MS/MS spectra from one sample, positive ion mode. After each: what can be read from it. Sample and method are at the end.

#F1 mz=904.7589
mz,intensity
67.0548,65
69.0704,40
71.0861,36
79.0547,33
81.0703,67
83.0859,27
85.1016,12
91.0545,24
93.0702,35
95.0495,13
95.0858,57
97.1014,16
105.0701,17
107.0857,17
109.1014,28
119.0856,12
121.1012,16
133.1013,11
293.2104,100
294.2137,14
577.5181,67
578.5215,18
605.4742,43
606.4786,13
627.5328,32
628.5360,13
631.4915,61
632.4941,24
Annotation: Ion formula C55H102NO8+; adduct and structure open. Estimated probability 0.94. Elutes at 318 s.
Annotated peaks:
133.1013: C10H13+
119.0856: C9H11+
109.1014: C8H13+
107.0857: C8H11+
105.0701: C8H9+
97.1014: C7H13+
95.0858: C7H11+
95.0495: C6H7O+
93.0702: C7H9+
91.0545: C7H7+
85.1016: C6H13+
83.0859: C6H11+
81.0703: C6H9+
79.0547: C6H7+
71.0861: C5H11+
69.0704: C5H9+
67.0548: C5H7+

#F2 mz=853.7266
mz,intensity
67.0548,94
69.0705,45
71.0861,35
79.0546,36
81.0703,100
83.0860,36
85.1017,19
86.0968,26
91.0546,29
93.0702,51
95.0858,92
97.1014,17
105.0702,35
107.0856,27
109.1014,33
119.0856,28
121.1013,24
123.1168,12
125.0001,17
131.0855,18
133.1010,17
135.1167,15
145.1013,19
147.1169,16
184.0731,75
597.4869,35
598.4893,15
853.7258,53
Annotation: Fragments with one fitting formula: 147.1169 C11H15+, 145.1013 C11H13+, 135.1167 C10H15+, 133.1010 C10H13+, 131.0855 C10H11+, 123.1168 C9H15+, 119.0856 C9H11+, 109.1014 C8H13+, 107.0856 C8H11+, 105.0702 C8H9+, 97.1014 C7H13+, 95.0858 C7H11+, 93.0702 C7H9+, 91.0546 C7H7+, 86.0968 C5H12N+, 85.1017 C6H13+, 83.0860 C6H11+, 81.0703 C6H9+, 79.0546 C6H7+, 71.0861 C5H11+, 69.0705 C5H9+, 67.0548 C5H7+. Possible markers: 91.0546 (benzyl or tropylium). Elutes at 319 s.

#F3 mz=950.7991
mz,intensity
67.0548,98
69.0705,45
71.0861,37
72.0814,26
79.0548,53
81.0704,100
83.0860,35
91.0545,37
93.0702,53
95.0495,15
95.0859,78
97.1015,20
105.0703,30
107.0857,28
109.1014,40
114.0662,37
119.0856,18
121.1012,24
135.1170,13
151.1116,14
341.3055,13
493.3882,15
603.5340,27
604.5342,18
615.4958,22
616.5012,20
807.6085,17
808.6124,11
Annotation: Ion formula probably C57H108NO9+. Estimated probability 0.55. Elutes at 275 s.
Annotated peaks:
603.5340: C39H71O4+
493.3882: C30H53O5+
341.3055: C21H41O3+
151.1116: C10H15O+
135.1170: C10H15+
119.0856: C9H11+
109.1014: C8H13+
107.0857: C8H11+
105.0703: C8H9+
97.1015: C7H13+
95.0859: C7H11+
95.0495: C6H7O+
93.0702: C7H9+
91.0545: C7H7+
83.0860: C6H11+
81.0704: C6H9+
79.0548: C6H7+
71.0861: C5H11+
69.0705: C5H9+
67.0548: C5H7+

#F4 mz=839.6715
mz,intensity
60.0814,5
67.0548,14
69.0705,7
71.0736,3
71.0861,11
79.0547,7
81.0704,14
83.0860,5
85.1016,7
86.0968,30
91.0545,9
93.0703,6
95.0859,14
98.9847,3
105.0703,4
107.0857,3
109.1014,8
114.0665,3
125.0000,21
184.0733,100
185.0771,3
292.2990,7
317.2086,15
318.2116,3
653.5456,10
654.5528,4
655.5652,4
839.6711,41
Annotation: Fragments with one fitting formula: 109.1014 C8H13+, 95.0859 C7H11+, 93.0703 C7H9+, 91.0545 C7H7+, 86.0968 C5H12N+, 85.1016 C6H13+, 81.0704 C6H9+, 79.0547 C6H7+, 71.0861 C5H11+, 69.0705 C5H9+, 67.0548 C5H7+, 60.0814 C3H10N+. Elutes at 315 s.

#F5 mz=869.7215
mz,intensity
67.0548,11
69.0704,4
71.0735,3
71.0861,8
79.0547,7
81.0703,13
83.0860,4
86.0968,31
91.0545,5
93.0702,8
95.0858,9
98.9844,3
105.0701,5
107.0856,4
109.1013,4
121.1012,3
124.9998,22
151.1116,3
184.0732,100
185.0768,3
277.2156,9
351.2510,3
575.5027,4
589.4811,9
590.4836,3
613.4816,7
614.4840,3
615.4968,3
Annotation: Fragments with one fitting formula: 105.0701 C8H9+, 95.0858 C7H11+, 93.0702 C7H9+, 91.0545 C7H7+, 86.0968 C5H12N+, 81.0703 C6H9+, 79.0547 C6H7+, 71.0861 C5H11+, 67.0548 C5H7+. Elutes at 322 s.

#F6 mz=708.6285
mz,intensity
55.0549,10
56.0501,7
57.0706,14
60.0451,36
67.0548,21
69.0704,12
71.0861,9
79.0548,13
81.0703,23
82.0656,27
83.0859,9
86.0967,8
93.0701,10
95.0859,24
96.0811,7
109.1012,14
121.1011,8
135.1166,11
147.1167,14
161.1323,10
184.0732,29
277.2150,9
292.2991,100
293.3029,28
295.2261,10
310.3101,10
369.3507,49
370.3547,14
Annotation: Fragments with one fitting formula: 161.1323 C12H17+, 147.1167 C11H15+, 135.1166 C10H15+, 109.1012 C8H13+, 96.0811 C6H10N+, 95.0859 C7H11+, 93.0701 C7H9+, 86.0967 C5H12N+, 83.0859 C6H11+, 82.0656 C5H8N+, 81.0703 C6H9+, 79.0548 C6H7+, 71.0861 C5H11+, 69.0704 C5H9+, 67.0548 C5H7+, 60.0451 C2H6NO+, 57.0706 C4H9+, 56.0501 C3H6N+, 55.0549 C4H7+. Elutes at 271 s.

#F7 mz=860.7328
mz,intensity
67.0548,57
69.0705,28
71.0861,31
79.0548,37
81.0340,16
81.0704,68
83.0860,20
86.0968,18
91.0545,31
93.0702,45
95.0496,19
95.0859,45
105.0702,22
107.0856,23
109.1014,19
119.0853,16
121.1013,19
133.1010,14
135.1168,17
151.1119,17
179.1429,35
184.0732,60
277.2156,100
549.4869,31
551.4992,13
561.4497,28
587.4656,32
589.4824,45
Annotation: Fragments with one fitting formula: 151.1119 C10H15O+, 135.1168 C10H15+, 133.1010 C10H13+, 119.0853 C9H11+, 109.1014 C8H13+, 107.0856 C8H11+, 105.0702 C8H9+, 95.0859 C7H11+, 95.0496 C6H7O+, 93.0702 C7H9+, 91.0545 C7H7+, 86.0968 C5H12N+, 83.0860 C6H11+, 81.0704 C6H9+, 81.0340 C5H5O+, 79.0548 C6H7+, 71.0861 C5H11+, 69.0705 C5H9+, 67.0548 C5H7+. Possible markers: 91.0545 (benzyl or tropylium). Elutes at 324 s.

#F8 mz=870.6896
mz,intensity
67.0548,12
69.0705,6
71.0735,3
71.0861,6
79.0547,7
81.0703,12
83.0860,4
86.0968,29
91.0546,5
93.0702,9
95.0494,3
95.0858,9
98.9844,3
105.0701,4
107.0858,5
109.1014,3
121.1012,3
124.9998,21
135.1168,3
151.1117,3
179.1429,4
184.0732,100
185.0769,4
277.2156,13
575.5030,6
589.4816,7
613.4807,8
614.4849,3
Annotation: Fragments with one fitting formula: 95.0858 C7H11+, 93.0702 C7H9+, 86.0968 C5H12N+, 81.0703 C6H9+, 79.0547 C6H7+, 71.0861 C5H11+, 69.0705 C5H9+, 67.0548 C5H7+. Elutes at 328 s.

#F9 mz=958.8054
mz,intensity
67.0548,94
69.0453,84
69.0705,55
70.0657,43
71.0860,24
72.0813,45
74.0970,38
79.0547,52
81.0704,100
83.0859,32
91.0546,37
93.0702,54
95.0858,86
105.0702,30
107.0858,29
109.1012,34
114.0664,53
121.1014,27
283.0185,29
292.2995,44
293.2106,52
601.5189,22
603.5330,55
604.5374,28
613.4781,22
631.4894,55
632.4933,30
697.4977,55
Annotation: Fragments with one fitting formula: 114.0664 C4H8N3O+, 109.1012 C8H13+, 107.0858 C8H11+, 105.0702 C8H9+, 95.0858 C7H11+, 93.0702 C7H9+, 91.0546 C7H7+, 83.0859 C6H11+, 81.0704 C6H9+, 79.0547 C6H7+, 74.0970 C4H12N+, 72.0813 C4H10N+, 71.0860 C5H11+, 70.0657 C4H8N+, 69.0705 C5H9+, 69.0453 C3H5N2+, 67.0548 C5H7+. Possible markers: 91.0546 (benzyl or tropylium), 70.0657 (proline immonium). Elutes at 331 s.

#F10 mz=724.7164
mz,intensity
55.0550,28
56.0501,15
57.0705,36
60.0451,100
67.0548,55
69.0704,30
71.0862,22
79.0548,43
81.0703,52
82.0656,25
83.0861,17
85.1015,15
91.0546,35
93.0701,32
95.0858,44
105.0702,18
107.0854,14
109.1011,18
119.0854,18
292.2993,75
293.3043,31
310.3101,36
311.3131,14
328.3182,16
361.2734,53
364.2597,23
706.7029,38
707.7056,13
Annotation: Ion formula probably C46H94NO4+. Another ion of the same compound would help confirm this. Estimated probability 0.55. Elutes at 302 s.
Annotated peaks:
310.3101: C20H40NO+
119.0854: C9H11+
109.1011: C8H13+
107.0854: C8H11+
105.0702: C8H9+
95.0858: C7H11+
93.0701: C7H9+
91.0546: C7H7+
85.1015: C6H13+
83.0861: C6H11+
82.0656: C5H8N+
81.0703: C6H9+
79.0548: C6H7+
71.0862: C5H11+
69.0704: C5H9+
67.0548: C5H7+
60.0451: C2H6NO+
57.0705: C4H9+
56.0501: C3H6N+
55.0550: C4H7+

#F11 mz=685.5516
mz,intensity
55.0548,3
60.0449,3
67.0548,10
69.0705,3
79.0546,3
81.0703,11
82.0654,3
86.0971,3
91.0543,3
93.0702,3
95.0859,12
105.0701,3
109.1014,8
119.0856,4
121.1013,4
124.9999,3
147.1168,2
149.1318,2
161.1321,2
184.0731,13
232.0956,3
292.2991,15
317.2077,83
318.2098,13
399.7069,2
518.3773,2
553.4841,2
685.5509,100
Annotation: Ion formula probably C42H78KO4+. Another ion of the same compound would help confirm this. Elutes at 273 s.

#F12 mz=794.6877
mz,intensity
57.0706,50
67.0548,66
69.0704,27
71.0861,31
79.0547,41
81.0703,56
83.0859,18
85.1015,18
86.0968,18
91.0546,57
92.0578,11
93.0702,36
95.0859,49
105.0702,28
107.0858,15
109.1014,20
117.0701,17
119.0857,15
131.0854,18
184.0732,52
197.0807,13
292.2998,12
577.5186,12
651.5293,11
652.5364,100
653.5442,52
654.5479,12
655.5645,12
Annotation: Fragments with one fitting formula: 131.0854 C10H11+, 119.0857 C9H11+, 117.0701 C9H9+, 109.1014 C8H13+, 107.0858 C8H11+, 105.0702 C8H9+, 95.0859 C7H11+, 93.0702 C7H9+, 91.0546 C7H7+, 86.0968 C5H12N+, 85.1015 C6H13+, 83.0859 C6H11+, 81.0703 C6H9+, 79.0547 C6H7+, 71.0861 C5H11+, 69.0704 C5H9+, 67.0548 C5H7+, 57.0706 C4H9+. Possible markers: 91.0546 (benzyl or tropylium). Elutes at 330 s.

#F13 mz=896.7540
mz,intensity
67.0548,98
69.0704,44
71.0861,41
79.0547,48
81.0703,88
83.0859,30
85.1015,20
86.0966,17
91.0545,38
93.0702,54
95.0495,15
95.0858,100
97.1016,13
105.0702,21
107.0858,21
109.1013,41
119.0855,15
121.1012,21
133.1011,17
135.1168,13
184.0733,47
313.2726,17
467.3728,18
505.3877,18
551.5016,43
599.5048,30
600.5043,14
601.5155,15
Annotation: Fragments with one fitting formula: 135.1168 C10H15+, 133.1011 C10H13+, 119.0855 C9H11+, 109.1013 C8H13+, 107.0858 C8H11+, 105.0702 C8H9+, 97.1016 C7H13+, 95.0858 C7H11+, 95.0495 C6H7O+, 93.0702 C7H9+, 91.0545 C7H7+, 86.0966 C5H12N+, 85.1015 C6H13+, 83.0859 C6H11+, 81.0703 C6H9+, 79.0547 C6H7+, 71.0861 C5H11+, 69.0704 C5H9+, 67.0548 C5H7+. Possible markers: 91.0545 (benzyl or tropylium). Elutes at 281 s.

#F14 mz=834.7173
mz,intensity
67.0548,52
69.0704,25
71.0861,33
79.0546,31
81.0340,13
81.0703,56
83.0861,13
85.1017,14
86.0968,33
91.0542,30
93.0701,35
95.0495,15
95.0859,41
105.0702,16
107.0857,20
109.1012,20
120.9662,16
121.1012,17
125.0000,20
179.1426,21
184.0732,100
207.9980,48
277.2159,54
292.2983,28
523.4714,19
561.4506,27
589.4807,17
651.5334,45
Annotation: Fragments with one fitting formula: 109.1012 C8H13+, 107.0857 C8H11+, 105.0702 C8H9+, 95.0859 C7H11+, 95.0495 C6H7O+, 93.0701 C7H9+, 91.0542 C7H7+, 86.0968 C5H12N+, 85.1017 C6H13+, 83.0861 C6H11+, 81.0703 C6H9+, 81.0340 C5H5O+, 79.0546 C6H7+, 71.0861 C5H11+, 69.0704 C5H9+, 67.0548 C5H7+. Possible markers: 91.0542 (benzyl or tropylium). Elutes at 318 s.

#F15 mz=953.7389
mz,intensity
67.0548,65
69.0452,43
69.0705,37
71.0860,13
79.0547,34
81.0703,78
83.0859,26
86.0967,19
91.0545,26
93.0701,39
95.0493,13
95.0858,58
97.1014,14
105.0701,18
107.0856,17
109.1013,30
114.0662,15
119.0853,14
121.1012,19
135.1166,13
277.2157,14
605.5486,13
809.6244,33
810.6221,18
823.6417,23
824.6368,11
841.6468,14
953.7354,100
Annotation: Fragments with one fitting formula: 135.1166 C10H15+, 119.0853 C9H11+, 114.0662 C4H8N3O+, 109.1013 C8H13+, 107.0856 C8H11+, 105.0701 C8H9+, 97.1014 C7H13+, 95.0858 C7H11+, 95.0493 C6H7O+, 93.0701 C7H9+, 91.0545 C7H7+, 86.0967 C5H12N+, 83.0859 C6H11+, 81.0703 C6H9+, 79.0547 C6H7+, 71.0860 C5H11+, 69.0705 C5H9+, 69.0452 C3H5N2+, 67.0548 C5H7+. Possible markers: 91.0545 (benzyl or tropylium). Elutes at 297 s.

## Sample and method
Mass spectrometer: Q Exactive Plus
This injection: run type: blank; method: C8 column, positive mode, Q Exactive Plus
Dataset: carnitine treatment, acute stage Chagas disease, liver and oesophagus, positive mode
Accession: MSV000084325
